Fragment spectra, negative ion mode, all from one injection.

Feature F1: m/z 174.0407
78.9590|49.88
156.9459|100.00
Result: Tentative composition C6H8NO5-. Some main peaks are unassigned, so the spectrum may be mixed. The spectrum may be mixed. Retention 10.9 min. CE 40.

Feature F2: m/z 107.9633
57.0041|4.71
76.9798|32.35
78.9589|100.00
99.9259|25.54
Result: Reads as inorganic or metal-containing ion. Confidence 0.65. Retention 11.1 min. CE 40.

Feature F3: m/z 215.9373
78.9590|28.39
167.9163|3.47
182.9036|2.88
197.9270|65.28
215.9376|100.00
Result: Reads as inorganic or metal-containing ion. Confidence 0.80. Retention 10.9 min. CE 40.

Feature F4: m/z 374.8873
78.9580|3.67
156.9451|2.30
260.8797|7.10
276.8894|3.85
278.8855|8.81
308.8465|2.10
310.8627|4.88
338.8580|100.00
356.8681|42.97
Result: Reads as inorganic or metal-containing ion. Confidence 0.65. The spectrum may be mixed. Retention 10.9 min. CE 40.

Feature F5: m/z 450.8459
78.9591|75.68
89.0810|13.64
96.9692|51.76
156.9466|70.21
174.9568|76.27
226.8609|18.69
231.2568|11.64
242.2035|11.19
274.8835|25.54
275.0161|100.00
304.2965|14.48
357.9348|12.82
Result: Reads as inorganic or metal-containing ion. Confidence 0.65. Retention 11.3 min. CE 40.

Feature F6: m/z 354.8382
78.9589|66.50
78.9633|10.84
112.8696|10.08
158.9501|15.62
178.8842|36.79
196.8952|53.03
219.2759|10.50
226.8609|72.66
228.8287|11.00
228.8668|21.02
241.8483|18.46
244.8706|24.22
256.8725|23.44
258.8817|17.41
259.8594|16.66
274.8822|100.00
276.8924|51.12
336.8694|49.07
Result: Reads as inorganic or metal-containing ion. Confidence 0.65. Retention 11.2 min. CE 40.

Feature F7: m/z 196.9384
78.9590|100.00 <O3P- metaphosphate>
96.9601|8.73
98.9559|7.65
116.9285|65.67
156.9459|4.28 <CH3O5P2- (HNaO lost)>
178.8842|20.69
187.9097|3.47
196.9401|8.69 <precursor>
Result: [M+Na-2H]- of CH6O6P2, probably Medronic acid, O=P(O)(O)CP(=O)(O)O. Another ion of the same compound would help confirm this. Confidence 0.76. The spectrum may be mixed. Retention 11.3 min. CE 40.

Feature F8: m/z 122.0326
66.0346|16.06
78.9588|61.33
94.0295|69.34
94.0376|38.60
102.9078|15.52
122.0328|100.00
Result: Neutral losses: CO to 94.0376. Retention 11.2 min. CE 40.

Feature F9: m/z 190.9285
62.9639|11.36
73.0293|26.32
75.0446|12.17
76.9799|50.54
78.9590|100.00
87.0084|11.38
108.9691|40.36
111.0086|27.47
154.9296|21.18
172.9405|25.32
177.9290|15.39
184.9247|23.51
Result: Reads as inorganic or metal-containing ion. Confidence 0.65. Retention 10.9 min. CE 40.

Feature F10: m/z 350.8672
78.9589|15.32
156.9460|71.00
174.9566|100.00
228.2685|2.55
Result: Ranked ion formulas (unconfirmed): C5H6BrO9P2- (score 0.22, explains 89%). The spectrum may be mixed. Retention 10.9 min. CE 40.

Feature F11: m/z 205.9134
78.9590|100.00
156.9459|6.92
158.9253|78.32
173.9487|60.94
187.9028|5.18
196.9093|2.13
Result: Reads as inorganic or metal-containing ion. Confidence 0.65. The spectrum may be mixed. Retention 10.9 min. CE 40.

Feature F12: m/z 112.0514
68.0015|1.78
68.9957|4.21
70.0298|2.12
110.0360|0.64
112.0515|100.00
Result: Composition C4H6N3O-; not identified further. Retention 11.2 min. CE 40.

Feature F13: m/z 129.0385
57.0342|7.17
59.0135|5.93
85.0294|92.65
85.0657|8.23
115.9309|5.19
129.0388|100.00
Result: C5H6NO3-; most likely C5H7NO3 as [M-H]-. No structure assigned. The selected precursor is its M+1 isotope peak. Confidence 0.85. The spectrum may be mixed. Retention 11.1 min. CE 40.

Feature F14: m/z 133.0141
71.0138|49.27 <C3H3O2- (CH2O3 lost)>
72.9931|9.83 <C2HO3- (C2H4O2 lost)>
73.0294|8.83
107.0362|12.59
115.0036|100.00 <C4H3O4- (H2O lost)>
115.9208|7.28
133.0141|30.00 <precursor>
Result: Composition C4H5O5-; not identified further. A better scan would help confirm this. Confidence 0.98. Retention 11.2 min. CE 40.

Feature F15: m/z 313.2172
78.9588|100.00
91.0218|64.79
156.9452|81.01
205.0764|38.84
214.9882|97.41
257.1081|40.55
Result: Tentative composition C21H29O2-. Some main peaks are unassigned, so the spectrum may be mixed. Retention 11.2 min. CE 40.

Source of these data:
Instrument: Thermo Q Exactive HF-X Orbitrap
Study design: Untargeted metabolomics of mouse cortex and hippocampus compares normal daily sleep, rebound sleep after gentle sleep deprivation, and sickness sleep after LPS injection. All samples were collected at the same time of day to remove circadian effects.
Method: data-dependent MS/MS, negative mode
Run type: pooled QC
This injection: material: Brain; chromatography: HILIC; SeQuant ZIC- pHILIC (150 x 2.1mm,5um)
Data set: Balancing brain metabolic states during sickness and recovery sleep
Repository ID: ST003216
